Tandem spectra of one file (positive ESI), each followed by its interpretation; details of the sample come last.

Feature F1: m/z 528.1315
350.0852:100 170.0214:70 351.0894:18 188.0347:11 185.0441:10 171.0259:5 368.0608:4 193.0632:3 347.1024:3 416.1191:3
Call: Tentatively DIBOA + O-Hex-Hex, O=C1C(OC2OC(CO)C(OC3OC(CO)C(O)C(O)C3O)C(O)C2O)Oc2ccccc2N1O or a related isomer (C20H27NO14, [M+Na]+). This ion alone may not settle the call. Observed at 77 s.
Assigned peaks: 170.0214 C8H5NNaO2+ | 185.0441 C8H9O5+ | 188.0347 C10H6NO3+ | 350.0852 C14H17NNaO8+

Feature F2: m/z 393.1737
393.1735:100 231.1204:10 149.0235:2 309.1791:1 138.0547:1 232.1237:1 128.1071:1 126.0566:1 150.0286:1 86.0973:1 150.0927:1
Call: Ion C15H30NaO10+, likely [M+Na]+ of C15H30O10; structure open. This scan alone may not settle the call. Observed at 76 s.
Assigned peaks: 149.0235 C8H5O3+ | 231.1204 C9H20NaO5+ | 393.1735 C15H30NaO10+ precursor

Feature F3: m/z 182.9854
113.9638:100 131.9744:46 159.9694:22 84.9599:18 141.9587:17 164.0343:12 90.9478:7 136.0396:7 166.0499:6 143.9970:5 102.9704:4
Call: Likely inorganic or metal-containing ion. Observed at 76 s.

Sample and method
Organism: Zea mays
Instrument: Q-Exactive
Preparation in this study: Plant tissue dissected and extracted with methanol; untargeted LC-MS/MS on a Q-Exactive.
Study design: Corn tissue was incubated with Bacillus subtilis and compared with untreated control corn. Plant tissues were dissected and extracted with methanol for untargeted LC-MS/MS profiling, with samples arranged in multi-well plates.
Extract: methanol
Treatment: untreated control
Material: corn plant tissue
Study: Corn-Bacillus Interaction V
